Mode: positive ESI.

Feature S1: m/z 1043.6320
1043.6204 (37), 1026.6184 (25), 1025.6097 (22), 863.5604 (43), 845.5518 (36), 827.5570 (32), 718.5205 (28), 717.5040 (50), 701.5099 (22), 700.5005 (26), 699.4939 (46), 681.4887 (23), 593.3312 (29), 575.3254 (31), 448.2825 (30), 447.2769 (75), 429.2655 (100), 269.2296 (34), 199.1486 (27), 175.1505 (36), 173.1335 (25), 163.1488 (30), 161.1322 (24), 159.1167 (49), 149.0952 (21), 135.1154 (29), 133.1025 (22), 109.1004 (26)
By mass alone: 161.1322 C12H17+, 159.1167 C12H15+, 109.1004 C8H13+. Retention time: 360 s.

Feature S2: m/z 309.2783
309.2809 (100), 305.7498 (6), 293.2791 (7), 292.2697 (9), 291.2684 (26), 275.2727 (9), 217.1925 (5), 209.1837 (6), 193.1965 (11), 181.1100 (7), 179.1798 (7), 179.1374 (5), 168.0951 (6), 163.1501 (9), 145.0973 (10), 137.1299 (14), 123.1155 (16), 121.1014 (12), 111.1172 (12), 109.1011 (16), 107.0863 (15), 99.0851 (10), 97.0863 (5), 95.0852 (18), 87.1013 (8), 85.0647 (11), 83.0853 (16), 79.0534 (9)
Formula candidates: C20H37O2+ (44% of fragment height). If right, neutral C20H36O2, [M+H]+. Under C20H37O2+: peaks explained: 291.2684 C20H35O+, 179.1798 C13H23+, 121.1014 C9H13+, 111.1172 C8H15+, 109.1011 C8H13+, 107.0863 C8H11+, 95.0852 C7H11+, 85.0647 C5H9O+, 83.0853 C6H11+, 79.0534 C6H7+. Losses from the precursor: H2O to 291.2684. Retention time: 300 s.

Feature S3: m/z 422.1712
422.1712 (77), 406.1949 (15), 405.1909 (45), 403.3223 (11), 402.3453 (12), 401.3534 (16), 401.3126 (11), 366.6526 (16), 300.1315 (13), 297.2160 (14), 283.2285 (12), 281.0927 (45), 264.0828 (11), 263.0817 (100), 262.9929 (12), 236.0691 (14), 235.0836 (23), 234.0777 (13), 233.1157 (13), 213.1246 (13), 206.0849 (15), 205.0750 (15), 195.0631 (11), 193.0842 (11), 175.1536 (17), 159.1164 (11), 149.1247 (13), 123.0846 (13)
Ion formula probably C23H24N3O5+. Retention time: 289 s.

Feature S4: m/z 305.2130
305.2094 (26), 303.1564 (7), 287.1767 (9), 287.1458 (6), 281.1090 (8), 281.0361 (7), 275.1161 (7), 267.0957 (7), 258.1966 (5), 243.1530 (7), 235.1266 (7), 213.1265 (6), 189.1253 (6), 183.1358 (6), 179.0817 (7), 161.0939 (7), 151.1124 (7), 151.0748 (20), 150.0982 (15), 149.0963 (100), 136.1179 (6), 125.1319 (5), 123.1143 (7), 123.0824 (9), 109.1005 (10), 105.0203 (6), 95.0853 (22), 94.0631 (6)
By mass alone: 149.0963 C10H13O+, 125.1319 C9H17+, 95.0853 C7H11+. Retention time: 293 s.

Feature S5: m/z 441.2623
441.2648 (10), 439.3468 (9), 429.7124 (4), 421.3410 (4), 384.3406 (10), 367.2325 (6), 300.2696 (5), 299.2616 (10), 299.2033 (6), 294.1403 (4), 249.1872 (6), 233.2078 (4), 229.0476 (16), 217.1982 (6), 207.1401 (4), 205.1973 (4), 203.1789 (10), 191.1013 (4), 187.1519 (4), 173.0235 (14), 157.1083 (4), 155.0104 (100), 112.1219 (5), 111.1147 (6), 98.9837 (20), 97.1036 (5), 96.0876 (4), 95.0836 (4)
Formula candidates: C20H42O8P+ (45% of fragment height). Retention time: 317 s.

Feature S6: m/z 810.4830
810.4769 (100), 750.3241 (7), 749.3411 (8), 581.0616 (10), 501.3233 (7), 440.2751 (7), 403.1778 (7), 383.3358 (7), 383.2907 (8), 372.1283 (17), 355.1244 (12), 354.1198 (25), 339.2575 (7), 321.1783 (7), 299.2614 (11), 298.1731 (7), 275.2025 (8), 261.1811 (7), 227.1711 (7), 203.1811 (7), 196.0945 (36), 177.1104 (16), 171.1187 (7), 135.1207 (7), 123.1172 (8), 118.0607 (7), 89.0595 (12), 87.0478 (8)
By mass alone: 123.1172 C9H15+, 89.0595 C4H9O2+. Retention time: 329 s.

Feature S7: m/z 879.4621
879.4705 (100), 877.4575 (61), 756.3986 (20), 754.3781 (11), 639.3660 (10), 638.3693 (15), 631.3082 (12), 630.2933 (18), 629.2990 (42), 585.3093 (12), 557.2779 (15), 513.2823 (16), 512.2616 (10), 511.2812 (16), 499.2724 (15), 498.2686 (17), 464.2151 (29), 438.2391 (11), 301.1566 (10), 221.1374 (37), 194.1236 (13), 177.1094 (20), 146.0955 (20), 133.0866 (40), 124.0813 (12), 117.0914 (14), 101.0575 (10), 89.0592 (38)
By mass alone: 117.0914 C6H13O2+, 89.0592 C4H9O2+. Retention time: 274 s.

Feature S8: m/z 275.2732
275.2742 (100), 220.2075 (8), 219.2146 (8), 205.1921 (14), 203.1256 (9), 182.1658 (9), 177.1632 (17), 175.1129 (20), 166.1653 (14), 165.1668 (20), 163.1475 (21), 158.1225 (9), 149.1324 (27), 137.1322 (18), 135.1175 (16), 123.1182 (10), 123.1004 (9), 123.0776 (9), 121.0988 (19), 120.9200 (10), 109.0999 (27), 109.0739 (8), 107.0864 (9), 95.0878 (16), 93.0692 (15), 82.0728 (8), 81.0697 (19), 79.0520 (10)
Ion formula probably C20H35+. Retention time: 377 s.

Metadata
Source: Homo sapiens
Acquired on: maXis
Study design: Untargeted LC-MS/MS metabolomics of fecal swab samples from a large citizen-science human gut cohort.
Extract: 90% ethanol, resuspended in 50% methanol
Material: feces
Project: AmericanGut3K dataset
MassIVE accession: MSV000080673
